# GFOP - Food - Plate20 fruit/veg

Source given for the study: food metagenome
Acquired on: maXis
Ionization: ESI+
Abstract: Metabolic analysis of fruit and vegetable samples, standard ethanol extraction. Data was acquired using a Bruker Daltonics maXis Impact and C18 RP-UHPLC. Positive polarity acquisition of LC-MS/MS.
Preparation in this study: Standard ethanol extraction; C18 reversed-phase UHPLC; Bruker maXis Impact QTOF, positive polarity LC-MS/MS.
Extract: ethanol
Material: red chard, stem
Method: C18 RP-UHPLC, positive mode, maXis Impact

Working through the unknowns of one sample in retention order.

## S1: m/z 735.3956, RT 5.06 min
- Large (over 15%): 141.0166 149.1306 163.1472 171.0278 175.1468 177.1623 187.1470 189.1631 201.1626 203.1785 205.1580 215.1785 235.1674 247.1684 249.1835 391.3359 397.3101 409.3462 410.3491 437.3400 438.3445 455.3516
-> C39H59O13+; most likely C39H58O13 as [M+H]+. No structure assigned. Likely class: Prenol lipids.

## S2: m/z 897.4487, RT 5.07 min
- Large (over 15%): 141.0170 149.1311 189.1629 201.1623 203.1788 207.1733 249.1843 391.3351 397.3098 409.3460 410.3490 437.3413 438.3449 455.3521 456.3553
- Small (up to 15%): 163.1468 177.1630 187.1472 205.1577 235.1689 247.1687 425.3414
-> Ion formula probably C45H69O18+. Likely class: Prenol lipids.

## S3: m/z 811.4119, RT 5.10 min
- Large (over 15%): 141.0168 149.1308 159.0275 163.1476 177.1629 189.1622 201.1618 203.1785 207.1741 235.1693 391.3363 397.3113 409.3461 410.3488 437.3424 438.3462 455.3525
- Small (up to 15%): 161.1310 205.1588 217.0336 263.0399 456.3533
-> Ion formula probably C41H63O16+.

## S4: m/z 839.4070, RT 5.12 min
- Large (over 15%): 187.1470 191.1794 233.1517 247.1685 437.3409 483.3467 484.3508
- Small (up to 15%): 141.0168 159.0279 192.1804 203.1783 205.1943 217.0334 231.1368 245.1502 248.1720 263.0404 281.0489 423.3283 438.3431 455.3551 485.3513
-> Main product ions: 247.1685 C16H23O2+, 233.1517 C15H21O2+, 191.1794 C14H23+. Ion formula probably C42H63O17+.

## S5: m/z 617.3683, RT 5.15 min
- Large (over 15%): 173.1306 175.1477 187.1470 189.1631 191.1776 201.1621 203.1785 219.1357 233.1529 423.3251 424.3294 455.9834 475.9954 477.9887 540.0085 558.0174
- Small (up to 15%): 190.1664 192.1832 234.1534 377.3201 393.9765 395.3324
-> Assigned ions: 233.1529 C15H21O2+, 191.1776 C14H23+, 189.1631 C14H21+, 187.1470 C14H19+. Ion formula probably C35H53O9+.

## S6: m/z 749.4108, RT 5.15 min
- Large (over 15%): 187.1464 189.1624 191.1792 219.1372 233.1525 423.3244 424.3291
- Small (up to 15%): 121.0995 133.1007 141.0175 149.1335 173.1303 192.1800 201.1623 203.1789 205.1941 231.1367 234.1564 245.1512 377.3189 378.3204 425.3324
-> Peaks explained: 423.3244 C29H43O2+, 233.1525 C15H21O2+, 219.1372 C14H19O2+, 191.1792 C14H23+. [M+H]+ of C40H60O13; a weak lead is Pfaffoside A, CC12CCC3(C(=O)O)C(C1)C1=CCC4C5(C)CCC(OC6OC(C(=O)O)C(O)C(O)C6OC6OCC(O)C(O)C6O)C(C)(C)C5CCC4(C)C1(C)CC23 or something close to it.
Candidates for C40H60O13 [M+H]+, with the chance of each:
0.36 Pfaffoside A, CC12CCC3(C(=O)O)C(C1)C1=CCC4C5(C)CCC(OC6OC(C(=O)O)C(O)C(O)C6OC6OCC(O)C(O)C6O)C(C)(C)C5CCC4(C)C1(C)CC23
0.03 C=C1CCC2(C(=O)O)CCC3(C)C(=CCC4C5(C)CCC(OC6OC(C(=O)O)C(O)C(OC7OCC(O)C(O)C7O)C6O)C(C)(C)C5CCC43C)C2C1
0.61 none of these

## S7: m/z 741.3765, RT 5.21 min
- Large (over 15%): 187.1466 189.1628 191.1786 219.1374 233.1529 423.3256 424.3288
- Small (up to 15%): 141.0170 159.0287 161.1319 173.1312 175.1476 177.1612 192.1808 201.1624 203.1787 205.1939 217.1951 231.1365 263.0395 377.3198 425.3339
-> Candidate ion formulas, none certain: C48H53O7+ (score 0.26, explains 94%). Low-mass fragments fit 173.1312 C13H17+.

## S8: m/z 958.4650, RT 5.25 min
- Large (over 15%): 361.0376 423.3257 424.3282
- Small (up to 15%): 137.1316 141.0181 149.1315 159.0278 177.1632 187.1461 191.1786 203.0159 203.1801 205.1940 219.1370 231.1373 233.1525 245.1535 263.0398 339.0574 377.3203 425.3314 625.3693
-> Assigned ions: 361.0376 C13H13O12+, 219.1370 C14H19O2+. C46H72NO20+; most likely C46H68O20 as [M+NH4]+. No structure assigned.
Candidates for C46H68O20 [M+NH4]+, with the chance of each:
0.28 Betavulgaroside VIII, C=C1CCC2(C(=O)OC3OC(CO)C(O)C(O)C3O)CCC3(C)C(=CCC4C5(C)CCC(OC6OC(C(=O)O)C(O)C(OC(OCC(=O)O)C(O)C(=O)O)C6O)C(C)(C)C5CCC43C)C2C1
0.72 none of these

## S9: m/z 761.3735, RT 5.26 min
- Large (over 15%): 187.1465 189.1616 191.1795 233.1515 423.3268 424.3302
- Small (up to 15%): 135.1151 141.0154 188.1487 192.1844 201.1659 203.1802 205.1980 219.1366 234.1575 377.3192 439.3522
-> Ion formula probably C40H57O14+. This ion alone may not settle the call.

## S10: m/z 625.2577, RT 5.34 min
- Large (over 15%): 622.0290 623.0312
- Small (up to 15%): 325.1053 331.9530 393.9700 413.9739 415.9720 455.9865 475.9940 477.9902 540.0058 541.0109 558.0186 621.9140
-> Ion formula probably C36H37N2O8+. Some main peaks are unassigned, so the spectrum may be mixed.

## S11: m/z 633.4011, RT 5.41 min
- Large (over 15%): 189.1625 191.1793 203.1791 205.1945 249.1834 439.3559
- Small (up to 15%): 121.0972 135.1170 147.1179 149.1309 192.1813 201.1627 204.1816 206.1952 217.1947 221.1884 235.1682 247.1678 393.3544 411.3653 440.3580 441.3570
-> Fragments: 439.3559 C30H47O2+, 203.1791 C15H23+, 191.1793 C14H23+. [M+H]+ of C36H56O9; probably Calenduloside E, CC1(C)CCC2(C(=O)O)CCC3(C)C(=CCC4C5(C)CCC(OC6OC(C(=O)O)C(O)C(O)C6O)C(C)(C)C5CCC43C)C2C1 or a near isomer. Likely class: Prenol lipids.
Candidates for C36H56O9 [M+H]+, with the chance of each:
0.79 Calenduloside E, CC1(C)CCC2(C(=O)O)CCC3(C)C(=CCC4C5(C)CCC(OC6OC(C(=O)O)C(O)C(O)C6O)C(C)(C)C5CCC43C)C2C1
0.04 CC1CCC2(C(=O)O)CCC3(C)C(=CCC4C5(C)CCC(OC(=O)C(O)C(O)C(O)C(O)C=O)C(C)(C)C5CCC43C)C2C1C
0.17 none of these

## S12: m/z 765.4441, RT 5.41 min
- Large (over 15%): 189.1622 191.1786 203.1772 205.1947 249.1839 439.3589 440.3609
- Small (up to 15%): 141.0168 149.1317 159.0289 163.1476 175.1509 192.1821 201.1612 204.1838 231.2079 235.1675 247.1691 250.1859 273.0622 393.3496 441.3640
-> The ion is C41H65O13+. Likely class: Prenol lipids.

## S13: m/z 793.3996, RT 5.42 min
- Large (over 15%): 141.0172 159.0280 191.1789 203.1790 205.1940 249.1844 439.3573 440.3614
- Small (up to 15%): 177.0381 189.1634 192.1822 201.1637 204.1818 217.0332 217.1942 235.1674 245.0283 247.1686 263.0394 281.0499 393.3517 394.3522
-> Assigned ions: 439.3573 C30H47O2+, 191.1789 C14H23+. Ion formula probably C41H61O15+.
Candidates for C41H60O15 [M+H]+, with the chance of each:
0.41 Betavulgaroside II, CC1(C)CCC2(C(=O)O)CCC3(C)C(=CCC4C5(C)CCC(OC6OC(C(=O)O)C7OC(O)(C(=O)O)C(OCC(=O)O)OC7C6O)C(C)(C)C5CCC43C)C2C1
0.59 none of these

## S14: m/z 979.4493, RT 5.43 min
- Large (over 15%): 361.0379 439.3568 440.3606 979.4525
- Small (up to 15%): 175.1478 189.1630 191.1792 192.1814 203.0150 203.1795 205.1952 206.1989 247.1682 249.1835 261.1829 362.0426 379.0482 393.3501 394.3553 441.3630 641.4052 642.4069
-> Assigned ions: 439.3568 C30H47O2+, 205.1952 C15H25+, 191.1792 C14H23+. [M+Na]+ of C47H72O20; probably Betavulgaroside III, CC1(C)CCC2(C(=O)OC3OC(CO)C(O)C(O)C3O)CCC3(C)C(=CCC4C5(C)CCC(OC6OC(C(=O)O)C(O)C(OC(OCC(=O)O)C(O)C(=O)O)C6O)C(C)(C)C5CCC43C)C2C1 or a near isomer. Likely class: Prenol lipids.
Candidates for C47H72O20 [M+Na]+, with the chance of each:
0.74 Betavulgaroside III, CC1(C)CCC2(C(=O)OC3OC(CO)C(O)C(O)C3O)CCC3(C)C(=CCC4C5(C)CCC(OC6OC(C(=O)O)C(O)C(OC(OCC(=O)O)C(O)C(=O)O)C6O)C(C)(C)C5CCC43C)C2C1
0.26 none of these

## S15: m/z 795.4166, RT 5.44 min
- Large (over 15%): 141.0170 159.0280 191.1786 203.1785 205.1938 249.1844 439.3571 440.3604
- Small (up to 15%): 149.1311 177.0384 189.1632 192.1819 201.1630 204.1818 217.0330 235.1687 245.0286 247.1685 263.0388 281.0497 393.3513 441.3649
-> [M+H]+ of C41H62O15; a weak lead is Betavulgaroside IV, CC1(C)CCC2(C(=O)O)CCC3(C)C(=CCC4C5(C)CCC(OC6OC(C(=O)O)C(O)C(OC(OCC(=O)O)C(O)C(=O)O)C6O)C(C)(C)C5CCC43C)C2C1 or something close to it.
Candidates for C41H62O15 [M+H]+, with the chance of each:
0.40 Betavulgaroside IV, CC1(C)CCC2(C(=O)O)CCC3(C)C(=CCC4C5(C)CCC(OC6OC(C(=O)O)C(O)C(OC(OCC(=O)O)C(O)C(=O)O)C6O)C(C)(C)C5CCC43C)C2C1
0.60 none of these

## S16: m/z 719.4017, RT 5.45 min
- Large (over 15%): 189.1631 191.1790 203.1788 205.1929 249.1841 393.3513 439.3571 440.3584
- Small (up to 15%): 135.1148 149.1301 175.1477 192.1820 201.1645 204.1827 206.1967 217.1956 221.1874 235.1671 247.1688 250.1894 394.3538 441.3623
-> Fragment formulas: 439.3571 C30H47O2+, 203.1788 C15H23+, 191.1790 C14H23+. C39H59O12+; most likely C39H58O12 as [M+H]+. No structure assigned.

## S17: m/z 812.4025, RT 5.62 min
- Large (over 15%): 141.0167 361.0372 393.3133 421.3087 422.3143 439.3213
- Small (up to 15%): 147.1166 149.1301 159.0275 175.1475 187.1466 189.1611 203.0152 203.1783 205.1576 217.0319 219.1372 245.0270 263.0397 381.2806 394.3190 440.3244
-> Ion formula probably C40H62NO16+.

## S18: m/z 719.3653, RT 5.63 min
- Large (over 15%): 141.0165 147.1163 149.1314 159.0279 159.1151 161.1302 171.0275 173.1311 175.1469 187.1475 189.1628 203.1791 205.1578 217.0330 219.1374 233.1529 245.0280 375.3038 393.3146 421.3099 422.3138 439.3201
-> Candidate ion formulas, none certain: C38H55O13+ (score 0.13, explains 100%). Low-mass fragments fit 149.1314 C11H17+, 147.1163 C11H15+.

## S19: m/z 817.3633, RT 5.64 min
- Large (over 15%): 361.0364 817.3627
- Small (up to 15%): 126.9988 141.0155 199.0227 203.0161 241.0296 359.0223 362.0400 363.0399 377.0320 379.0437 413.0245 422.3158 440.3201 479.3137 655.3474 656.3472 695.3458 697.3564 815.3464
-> Ion formula probably C40H58NaO16+.

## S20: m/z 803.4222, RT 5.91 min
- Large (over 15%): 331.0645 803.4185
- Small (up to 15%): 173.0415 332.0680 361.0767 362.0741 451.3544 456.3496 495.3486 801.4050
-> Ion formula probably C41H64NaO14+.
Candidates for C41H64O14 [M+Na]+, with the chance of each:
0.10 Scoparianoside A, CC1(C)CC(O)C2(C(=O)O)CCC3(C)C(=CCC4C5(C)CCC(OC6OC(C(=O)O)C(O)C(OC7OCC(O)C(O)C7O)C6O)C(C)(C)C5CCC43C)C2C1
0.04 CC1(C)CCC2(C(=O)O)C(O)CC3(C)C(=CCC4C5(C)CCC(OC6OC(C(=O)O)C(OC7OCC(O)C(O)C7O)C(O)C6O)C(C)(C)C5CCC43C)C2C1
0.86 none of these

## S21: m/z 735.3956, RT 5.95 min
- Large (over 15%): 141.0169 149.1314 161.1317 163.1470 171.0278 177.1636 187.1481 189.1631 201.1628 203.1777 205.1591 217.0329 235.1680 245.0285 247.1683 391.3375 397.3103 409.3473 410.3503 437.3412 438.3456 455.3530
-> C39H59O13+; most likely C39H58O13 as [M+H]+. No structure assigned. Likely class: Prenol lipids.

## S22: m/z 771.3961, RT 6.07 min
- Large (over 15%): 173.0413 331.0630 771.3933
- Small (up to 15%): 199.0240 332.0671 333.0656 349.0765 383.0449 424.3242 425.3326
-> [M+Na]+ of C40H60O13; a weak lead is Pfaffoside A, CC12CCC3(C(=O)O)C(C1)C1=CCC4C5(C)CCC(OC6OC(C(=O)O)C(O)C(O)C6OC6OCC(O)C(O)C6O)C(C)(C)C5CCC4(C)C1(C)CC23 or something close to it.
Candidates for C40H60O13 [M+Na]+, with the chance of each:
0.10 C=C1CCC2(C(=O)O)CCC3(C)C(=CCC4C5(C)CCC(OC6OC(C(=O)O)C(O)C(OC7OCC(O)C(O)C7O)C6O)C(C)(C)C5CCC43C)C2C1
0.08 Pfaffoside A, CC12CCC3(C(=O)O)C(C1)C1=CCC4C5(C)CCC(OC6OC(C(=O)O)C(O)C(O)C6OC6OCC(O)C(O)C6O)C(C)(C)C5CCC4(C)C1(C)CC23
0.82 none of these
